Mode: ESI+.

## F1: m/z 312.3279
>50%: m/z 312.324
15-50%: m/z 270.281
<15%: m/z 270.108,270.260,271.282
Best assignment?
Best ion formula, uncertain: C20H42NO+. A better scan would help confirm this. Eluted at 8.8 min.

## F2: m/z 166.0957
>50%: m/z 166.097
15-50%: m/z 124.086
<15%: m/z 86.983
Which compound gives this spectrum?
Likely formula C8H11N3O ([M+H]+, ion C8H12N3O+). Class: Organonitrogen compounds. A better scan would help confirm this. Confidence 0.87. Eluted at 8.7 min.
Peak formulas, by exact mass: 124.086 C6H10N3+ (C2H2O lost); 166.097 precursor

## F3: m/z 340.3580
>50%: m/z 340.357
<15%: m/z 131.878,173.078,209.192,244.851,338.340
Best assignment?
Composition C22H46NO+; not identified further. A better scan would help confirm this. Eluted at 8.6 min.

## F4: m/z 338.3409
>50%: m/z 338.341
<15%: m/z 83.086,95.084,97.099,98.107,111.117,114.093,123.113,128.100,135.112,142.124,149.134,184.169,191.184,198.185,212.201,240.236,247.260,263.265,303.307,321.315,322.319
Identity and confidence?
A weak lead: FA 22:1 amide, C22H43NO, [M+H]+. Confidence 0.69. Eluted at 8.4 min.
Peak formulas, by exact mass: 83.086 C6H11+; 95.084 C7H11+; 111.117 C8H15+; 114.093 C6H12NO+; 142.124 C8H16NO+ (C14H28 lost); 149.134 C11H17+ (C11H27NO lost); 184.169 C11H22NO+ (C11H22 lost); 198.185 C12H24NO+ (C10H20 lost); 212.201 C13H26NO+ (C9H18 lost); 321.315 C22H41O+ (NH3 lost); 338.341 precursor

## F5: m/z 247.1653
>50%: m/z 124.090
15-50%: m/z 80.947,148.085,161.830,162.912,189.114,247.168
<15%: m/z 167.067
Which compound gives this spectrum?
Best ion formula, uncertain: C12H19N6+. A better scan would help confirm this. Some main peaks are unassigned, so the spectrum may be mixed. Eluted at 8.9 min.

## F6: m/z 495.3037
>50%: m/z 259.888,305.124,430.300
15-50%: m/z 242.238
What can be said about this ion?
Likely formula C29H45O3P ([M+Na]+, ion C29H45NaO3P+). Class: Benzene and substituted derivatives. This ion alone may not settle the call. Confidence 0.81. Eluted at 8.4 min.
Peak formulas, by exact mass: 305.124 C15H23NaO3P+ (C14H22 lost)

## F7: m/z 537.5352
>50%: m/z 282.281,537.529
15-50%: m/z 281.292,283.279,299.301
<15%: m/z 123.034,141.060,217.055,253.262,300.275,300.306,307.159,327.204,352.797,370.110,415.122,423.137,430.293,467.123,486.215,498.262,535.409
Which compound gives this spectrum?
[M+H]+ of C34H68N2O2; a weak lead is N-[2-(hexadecanoylamino)ethyl]hexadecanamide, CCCCCCCCCCCCCCCC(=O)NCCNC(=O)CCCCCCCCCCCCCCC or something close to it. Class: Fatty Acyls. A better scan would help confirm this. Confidence 0.63. Eluted at 8.5 min.
Peak formulas, by exact mass: 253.262 C16H33N2+; 281.292 C18H37N2+; 282.281 C18H36NO+; 299.301 C18H39N2O+; 537.529 precursor
Candidates for C34H68N2O2 [M+H]+, with the chance of each: N-[2-(hexadecanoylamino)ethyl]hexadecanamide, CCCCCCCCCCCCCCCC(=O)NCCNC(=O)CCCCCCCCCCCCCCC 0.63; something else 0.37

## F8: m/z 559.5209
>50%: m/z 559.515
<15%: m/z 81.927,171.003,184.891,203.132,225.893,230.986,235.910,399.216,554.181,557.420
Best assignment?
Composition C34H68N2NaO2+; not identified further. This ion alone may not settle the call. Eluted at 8.5 min.

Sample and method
Species: Staphylococcus aureus
Acquired on: maXis
Extract: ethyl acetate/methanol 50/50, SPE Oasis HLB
Clinical group: atopic dermatitis
Material: bacterial isolate extract
Study: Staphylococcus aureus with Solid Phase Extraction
